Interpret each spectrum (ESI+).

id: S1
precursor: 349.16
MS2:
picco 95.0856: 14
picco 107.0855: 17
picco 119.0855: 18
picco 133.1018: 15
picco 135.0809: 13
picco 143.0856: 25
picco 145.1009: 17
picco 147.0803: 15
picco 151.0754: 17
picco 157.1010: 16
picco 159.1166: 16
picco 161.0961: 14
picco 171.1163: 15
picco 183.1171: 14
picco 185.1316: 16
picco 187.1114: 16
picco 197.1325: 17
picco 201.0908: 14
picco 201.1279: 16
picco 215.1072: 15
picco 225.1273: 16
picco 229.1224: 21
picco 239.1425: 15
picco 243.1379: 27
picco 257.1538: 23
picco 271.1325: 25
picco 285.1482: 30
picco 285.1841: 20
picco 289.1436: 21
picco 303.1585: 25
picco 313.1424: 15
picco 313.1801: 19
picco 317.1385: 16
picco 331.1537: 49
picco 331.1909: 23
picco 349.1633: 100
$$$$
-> Likely calcium adduct ion: CaC14H31NO4S+. RT 430 s.

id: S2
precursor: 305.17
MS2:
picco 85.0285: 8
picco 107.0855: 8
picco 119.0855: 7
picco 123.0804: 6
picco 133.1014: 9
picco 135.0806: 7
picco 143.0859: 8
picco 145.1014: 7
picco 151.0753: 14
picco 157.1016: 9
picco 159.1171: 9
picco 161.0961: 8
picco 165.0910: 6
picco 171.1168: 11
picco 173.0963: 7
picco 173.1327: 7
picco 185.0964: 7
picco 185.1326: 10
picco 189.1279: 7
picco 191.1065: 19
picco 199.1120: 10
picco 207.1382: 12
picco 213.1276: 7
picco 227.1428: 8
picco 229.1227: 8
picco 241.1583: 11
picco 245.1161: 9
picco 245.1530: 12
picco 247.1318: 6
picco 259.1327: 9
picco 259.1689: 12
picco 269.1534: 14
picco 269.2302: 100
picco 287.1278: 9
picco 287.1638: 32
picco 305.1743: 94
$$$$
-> By mass alone: 173.1327 C13H17+, 171.1168 C13H15+, 159.1171 C12H15+, 143.0859 C11H11+, 135.0806 C9H11O+, 123.0804 C8H11O+, 119.0855 C9H11+, 107.0855 C8H11+, 85.0285 C4H5O2+. RT 425 s.

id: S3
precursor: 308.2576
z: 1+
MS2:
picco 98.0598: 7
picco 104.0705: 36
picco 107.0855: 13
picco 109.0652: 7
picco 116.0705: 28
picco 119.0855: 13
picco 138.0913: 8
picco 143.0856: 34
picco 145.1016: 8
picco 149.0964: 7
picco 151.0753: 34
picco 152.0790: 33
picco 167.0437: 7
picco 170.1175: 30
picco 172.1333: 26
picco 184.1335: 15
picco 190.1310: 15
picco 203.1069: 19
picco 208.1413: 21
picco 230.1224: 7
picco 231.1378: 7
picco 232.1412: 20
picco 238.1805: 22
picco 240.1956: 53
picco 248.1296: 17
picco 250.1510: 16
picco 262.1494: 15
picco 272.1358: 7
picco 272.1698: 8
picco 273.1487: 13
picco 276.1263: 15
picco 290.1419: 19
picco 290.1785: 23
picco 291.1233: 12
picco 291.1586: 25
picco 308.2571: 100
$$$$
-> By mass alone: 172.1333 C9H18NO2+, 170.1175 C9H16NO2+, 149.0964 C10H13O+, 138.0913 C8H12NO+, 119.0855 C9H11+, 116.0705 C5H10NO2+, 109.0652 C7H9O+, 107.0855 C8H11+, 104.0705 C4H10NO2+. RT 421 s.

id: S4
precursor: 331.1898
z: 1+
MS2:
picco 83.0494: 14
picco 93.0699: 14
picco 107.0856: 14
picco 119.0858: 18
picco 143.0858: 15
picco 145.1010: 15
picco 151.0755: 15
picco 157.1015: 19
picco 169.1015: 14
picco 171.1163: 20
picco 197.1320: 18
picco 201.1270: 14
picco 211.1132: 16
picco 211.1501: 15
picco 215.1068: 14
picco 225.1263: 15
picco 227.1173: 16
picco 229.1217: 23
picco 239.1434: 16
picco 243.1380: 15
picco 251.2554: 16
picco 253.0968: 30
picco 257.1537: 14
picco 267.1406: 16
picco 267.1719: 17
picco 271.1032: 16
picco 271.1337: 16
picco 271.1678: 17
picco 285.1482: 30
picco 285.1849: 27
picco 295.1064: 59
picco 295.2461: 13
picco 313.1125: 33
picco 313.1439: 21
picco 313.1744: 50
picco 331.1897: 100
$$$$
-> By mass alone: 171.1163 C13H15+, 169.1015 C13H13+, 143.0858 C11H11+, 119.0858 C9H11+, 107.0856 C8H11+, 93.0699 C7H9+, 83.0494 C5H7O+. RT 427 s.

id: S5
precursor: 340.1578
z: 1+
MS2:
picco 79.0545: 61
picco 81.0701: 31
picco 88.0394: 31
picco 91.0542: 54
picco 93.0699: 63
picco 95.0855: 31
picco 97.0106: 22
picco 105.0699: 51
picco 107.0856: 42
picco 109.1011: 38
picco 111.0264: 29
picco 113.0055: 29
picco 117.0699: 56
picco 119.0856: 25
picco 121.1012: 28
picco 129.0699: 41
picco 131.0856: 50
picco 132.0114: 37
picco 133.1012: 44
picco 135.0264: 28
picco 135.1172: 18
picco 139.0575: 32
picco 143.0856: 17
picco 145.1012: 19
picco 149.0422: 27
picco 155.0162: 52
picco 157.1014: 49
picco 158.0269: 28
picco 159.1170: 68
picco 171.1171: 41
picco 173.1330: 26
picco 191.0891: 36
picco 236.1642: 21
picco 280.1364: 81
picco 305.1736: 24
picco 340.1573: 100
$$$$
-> By mass alone: 173.1330 C13H17+, 171.1171 C13H15+, 159.1170 C12H15+, 143.0856 C11H11+, 135.1172 C10H15+, 131.0856 C10H11+, 129.0699 C10H9+, 121.1012 C9H13+, 119.0856 C9H11+, 117.0699 C9H9+, 109.1011 C8H13+, 107.0856 C8H11+, 105.0699 C8H9+, 95.0855 C7H11+, 93.0699 C7H9+, 91.0542 C7H7+, 88.0394 C3H6NO2+, 81.0701 C6H9+, 79.0545 C6H7+. RT 436 s.

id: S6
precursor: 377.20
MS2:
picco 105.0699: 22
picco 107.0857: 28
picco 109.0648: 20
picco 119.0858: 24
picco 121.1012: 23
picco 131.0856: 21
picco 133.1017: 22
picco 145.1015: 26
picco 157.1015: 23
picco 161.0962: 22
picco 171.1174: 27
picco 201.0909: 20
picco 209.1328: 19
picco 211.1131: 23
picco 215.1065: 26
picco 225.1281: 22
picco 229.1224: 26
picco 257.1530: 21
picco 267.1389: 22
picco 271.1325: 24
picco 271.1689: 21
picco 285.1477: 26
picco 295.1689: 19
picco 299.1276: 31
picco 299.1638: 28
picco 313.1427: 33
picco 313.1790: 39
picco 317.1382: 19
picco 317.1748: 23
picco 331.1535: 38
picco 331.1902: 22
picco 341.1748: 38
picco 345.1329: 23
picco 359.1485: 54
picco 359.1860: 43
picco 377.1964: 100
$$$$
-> Likely calcium adduct ion: CaC17H36NO3Cl+. RT 424 s.

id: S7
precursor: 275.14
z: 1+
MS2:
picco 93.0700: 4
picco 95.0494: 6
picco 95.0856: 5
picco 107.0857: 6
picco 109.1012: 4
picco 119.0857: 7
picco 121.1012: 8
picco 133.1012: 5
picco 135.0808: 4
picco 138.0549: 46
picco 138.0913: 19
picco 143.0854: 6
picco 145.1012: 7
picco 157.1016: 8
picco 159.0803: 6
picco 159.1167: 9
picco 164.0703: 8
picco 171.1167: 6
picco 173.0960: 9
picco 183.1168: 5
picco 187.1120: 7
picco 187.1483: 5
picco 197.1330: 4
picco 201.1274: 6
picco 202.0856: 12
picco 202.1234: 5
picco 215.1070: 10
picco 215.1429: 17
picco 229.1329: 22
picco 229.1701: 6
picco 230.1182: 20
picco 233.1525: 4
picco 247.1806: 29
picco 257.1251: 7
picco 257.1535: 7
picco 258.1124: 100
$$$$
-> By mass alone: 171.1167 C13H15+, 159.1167 C12H15+, 143.0854 C11H11+, 138.0913 C8H12NO+, 138.0549 C7H8NO2+, 121.1012 C9H13+, 119.0857 C9H11+, 107.0857 C8H11+, 95.0494 C6H7O+. RT 434 s.

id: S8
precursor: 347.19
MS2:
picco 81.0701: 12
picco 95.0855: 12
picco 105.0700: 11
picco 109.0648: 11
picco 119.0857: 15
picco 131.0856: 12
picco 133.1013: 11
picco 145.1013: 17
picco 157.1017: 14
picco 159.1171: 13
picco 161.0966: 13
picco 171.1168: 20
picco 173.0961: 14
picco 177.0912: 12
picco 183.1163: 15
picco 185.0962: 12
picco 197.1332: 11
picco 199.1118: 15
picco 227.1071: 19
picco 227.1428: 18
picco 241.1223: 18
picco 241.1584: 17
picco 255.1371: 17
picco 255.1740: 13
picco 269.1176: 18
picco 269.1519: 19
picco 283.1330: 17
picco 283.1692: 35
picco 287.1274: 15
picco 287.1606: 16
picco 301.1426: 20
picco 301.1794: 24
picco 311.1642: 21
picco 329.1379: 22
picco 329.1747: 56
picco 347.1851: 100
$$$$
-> By mass alone: 171.1168 C13H15+, 159.1171 C12H15+, 131.0856 C10H11+, 119.0857 C9H11+, 109.0648 C7H9O+, 105.0700 C8H9+, 95.0855 C7H11+, 81.0701 C6H9+. RT 434 s.

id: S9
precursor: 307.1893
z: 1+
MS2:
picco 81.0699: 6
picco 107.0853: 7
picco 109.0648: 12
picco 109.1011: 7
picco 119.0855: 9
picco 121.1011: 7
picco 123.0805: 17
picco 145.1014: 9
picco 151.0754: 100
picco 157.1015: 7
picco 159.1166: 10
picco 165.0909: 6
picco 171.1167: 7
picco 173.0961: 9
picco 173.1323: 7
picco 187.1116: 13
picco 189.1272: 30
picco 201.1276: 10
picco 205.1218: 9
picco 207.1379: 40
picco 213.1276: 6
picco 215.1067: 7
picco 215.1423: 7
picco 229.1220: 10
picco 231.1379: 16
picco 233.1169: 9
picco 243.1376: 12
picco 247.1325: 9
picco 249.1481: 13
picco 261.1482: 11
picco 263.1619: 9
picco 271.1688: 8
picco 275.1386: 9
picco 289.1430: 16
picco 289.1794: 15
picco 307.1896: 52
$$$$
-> By mass alone: 173.1323 C13H17+, 171.1167 C13H15+, 159.1166 C12H15+, 123.0805 C8H11O+, 121.1011 C9H13+, 119.0855 C9H11+, 109.1011 C8H13+, 109.0648 C7H9O+, 107.0853 C8H11+, 81.0699 C6H9+. RT 421 s.

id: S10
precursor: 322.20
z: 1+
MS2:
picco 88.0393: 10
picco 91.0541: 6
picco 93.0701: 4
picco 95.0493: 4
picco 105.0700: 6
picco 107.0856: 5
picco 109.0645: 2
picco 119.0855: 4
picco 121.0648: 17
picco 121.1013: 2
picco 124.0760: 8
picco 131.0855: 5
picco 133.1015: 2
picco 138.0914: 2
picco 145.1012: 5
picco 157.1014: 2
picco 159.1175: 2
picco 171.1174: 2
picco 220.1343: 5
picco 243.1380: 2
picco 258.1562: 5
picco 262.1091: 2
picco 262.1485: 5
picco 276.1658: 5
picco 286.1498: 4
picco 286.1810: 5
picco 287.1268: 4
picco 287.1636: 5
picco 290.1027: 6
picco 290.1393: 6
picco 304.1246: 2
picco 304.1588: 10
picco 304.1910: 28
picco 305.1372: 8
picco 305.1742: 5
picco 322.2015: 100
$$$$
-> By mass alone: 171.1174 C13H15+, 159.1175 C12H15+, 138.0914 C8H12NO+, 131.0855 C10H11+, 124.0760 C7H10NO+, 121.1013 C9H13+, 121.0648 C8H9O+, 119.0855 C9H11+, 107.0856 C8H11+, 105.0700 C8H9+, 95.0493 C6H7O+, 93.0701 C7H9+, 91.0541 C7H7+, 88.0393 C3H6NO2+. RT 420 s.

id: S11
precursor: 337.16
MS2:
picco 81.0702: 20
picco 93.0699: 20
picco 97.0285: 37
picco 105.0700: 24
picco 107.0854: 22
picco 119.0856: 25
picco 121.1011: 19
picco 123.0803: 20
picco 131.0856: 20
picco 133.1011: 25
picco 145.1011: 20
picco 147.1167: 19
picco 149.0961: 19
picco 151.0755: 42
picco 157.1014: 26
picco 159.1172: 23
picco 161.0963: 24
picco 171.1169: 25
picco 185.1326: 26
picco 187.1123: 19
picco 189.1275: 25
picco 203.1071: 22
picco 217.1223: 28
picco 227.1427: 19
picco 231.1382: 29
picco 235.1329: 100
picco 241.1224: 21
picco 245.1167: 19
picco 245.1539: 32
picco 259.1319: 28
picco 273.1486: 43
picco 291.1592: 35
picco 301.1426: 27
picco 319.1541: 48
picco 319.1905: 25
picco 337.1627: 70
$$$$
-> Likely calcium adduct ion: CaC13H31NO4S+. RT 430 s.

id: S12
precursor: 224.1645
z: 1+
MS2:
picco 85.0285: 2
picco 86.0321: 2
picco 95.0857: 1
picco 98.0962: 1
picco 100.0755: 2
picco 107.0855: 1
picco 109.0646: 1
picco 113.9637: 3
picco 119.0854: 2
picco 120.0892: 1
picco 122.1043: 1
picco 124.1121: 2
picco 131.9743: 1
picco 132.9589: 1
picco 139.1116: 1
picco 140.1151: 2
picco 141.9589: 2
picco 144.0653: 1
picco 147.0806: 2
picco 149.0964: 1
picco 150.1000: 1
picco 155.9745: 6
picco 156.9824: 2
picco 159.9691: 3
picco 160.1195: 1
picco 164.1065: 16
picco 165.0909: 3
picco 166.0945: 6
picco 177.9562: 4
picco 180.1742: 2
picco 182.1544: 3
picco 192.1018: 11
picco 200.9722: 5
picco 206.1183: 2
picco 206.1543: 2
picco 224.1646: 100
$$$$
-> By mass alone: 124.1121 C8H14N+, 119.0854 C9H11+, 100.0755 C5H10NO+, 95.0857 C7H11+, 85.0285 C4H5O2+. RT 426 s.

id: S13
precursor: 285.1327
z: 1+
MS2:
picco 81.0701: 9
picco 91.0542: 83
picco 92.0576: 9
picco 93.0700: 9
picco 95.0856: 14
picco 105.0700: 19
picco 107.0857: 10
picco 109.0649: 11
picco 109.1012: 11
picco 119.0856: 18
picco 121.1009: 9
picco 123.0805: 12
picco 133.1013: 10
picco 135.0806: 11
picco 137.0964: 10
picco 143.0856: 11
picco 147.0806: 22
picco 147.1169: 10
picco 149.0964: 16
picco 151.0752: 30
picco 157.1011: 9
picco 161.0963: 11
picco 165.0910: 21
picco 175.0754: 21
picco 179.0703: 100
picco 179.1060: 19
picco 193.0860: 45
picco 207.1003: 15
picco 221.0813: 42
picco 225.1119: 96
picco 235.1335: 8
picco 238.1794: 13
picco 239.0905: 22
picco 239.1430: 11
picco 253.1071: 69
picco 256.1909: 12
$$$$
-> By mass alone: 149.0964 C10H13O+, 147.1169 C11H15+, 143.0856 C11H11+, 137.0964 C9H13O+, 135.0806 C9H11O+, 123.0805 C8H11O+, 121.1009 C9H13+, 119.0856 C9H11+, 109.1012 C8H13+, 109.0649 C7H9O+, 107.0857 C8H11+, 105.0700 C8H9+, 95.0856 C7H11+, 93.0700 C7H9+, 91.0542 C7H7+, 81.0701 C6H9+. RT 431 s.

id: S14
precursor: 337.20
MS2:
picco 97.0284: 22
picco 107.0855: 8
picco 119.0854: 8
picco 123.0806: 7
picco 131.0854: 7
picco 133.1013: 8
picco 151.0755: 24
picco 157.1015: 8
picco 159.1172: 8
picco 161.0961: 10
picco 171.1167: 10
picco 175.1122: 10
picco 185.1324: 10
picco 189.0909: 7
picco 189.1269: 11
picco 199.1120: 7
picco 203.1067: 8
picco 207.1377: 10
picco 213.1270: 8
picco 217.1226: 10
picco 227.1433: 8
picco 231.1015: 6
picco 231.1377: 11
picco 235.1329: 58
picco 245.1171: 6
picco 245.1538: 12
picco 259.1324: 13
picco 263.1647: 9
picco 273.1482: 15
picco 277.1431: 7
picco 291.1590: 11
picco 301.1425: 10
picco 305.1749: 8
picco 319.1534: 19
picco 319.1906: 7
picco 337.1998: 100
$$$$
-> By mass alone: 171.1167 C13H15+, 159.1172 C12H15+, 131.0854 C10H11+, 123.0806 C8H11O+, 119.0854 C9H11+, 107.0855 C8H11+, 97.0284 C5H5O2+. RT 425 s.

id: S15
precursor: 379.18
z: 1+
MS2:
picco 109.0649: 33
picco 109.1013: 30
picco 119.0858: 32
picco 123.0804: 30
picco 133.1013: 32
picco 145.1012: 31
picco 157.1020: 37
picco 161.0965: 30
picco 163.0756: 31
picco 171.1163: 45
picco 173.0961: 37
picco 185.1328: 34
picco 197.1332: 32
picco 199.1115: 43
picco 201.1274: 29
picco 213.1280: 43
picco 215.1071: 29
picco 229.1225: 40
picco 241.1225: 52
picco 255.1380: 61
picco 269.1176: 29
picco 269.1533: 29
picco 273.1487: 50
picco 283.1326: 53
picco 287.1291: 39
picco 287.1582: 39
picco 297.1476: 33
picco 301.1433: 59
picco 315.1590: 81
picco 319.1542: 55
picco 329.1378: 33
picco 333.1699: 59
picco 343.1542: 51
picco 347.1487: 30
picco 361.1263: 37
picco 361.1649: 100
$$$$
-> Likely calcium adduct ion: CaC16H34NO4Cl+. RT 428 s.

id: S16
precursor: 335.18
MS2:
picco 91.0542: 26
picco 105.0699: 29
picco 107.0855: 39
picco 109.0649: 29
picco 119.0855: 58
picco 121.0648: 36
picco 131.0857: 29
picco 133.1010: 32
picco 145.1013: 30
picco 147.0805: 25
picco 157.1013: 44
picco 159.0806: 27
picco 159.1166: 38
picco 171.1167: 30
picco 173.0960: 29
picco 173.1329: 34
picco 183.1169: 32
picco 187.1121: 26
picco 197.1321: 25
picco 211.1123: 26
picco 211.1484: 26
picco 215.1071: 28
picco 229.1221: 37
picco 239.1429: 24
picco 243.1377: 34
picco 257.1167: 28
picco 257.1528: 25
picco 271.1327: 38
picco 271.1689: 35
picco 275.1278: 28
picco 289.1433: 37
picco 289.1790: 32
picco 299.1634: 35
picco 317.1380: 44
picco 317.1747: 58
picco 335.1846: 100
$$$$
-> Likely calcium adduct ion: CaC14H33NO3S+. RT 419 s.

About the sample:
Source given for the study: environmental samples
Mass spectrometer: Q Exactive
Preparation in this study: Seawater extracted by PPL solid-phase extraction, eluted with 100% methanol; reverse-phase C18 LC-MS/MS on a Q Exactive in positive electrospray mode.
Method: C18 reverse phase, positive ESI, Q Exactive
Latitude and longitude as deposited: 34.85 N, 121.60 W
Extract: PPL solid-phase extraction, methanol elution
Material: seawater dissolved organic matter
Data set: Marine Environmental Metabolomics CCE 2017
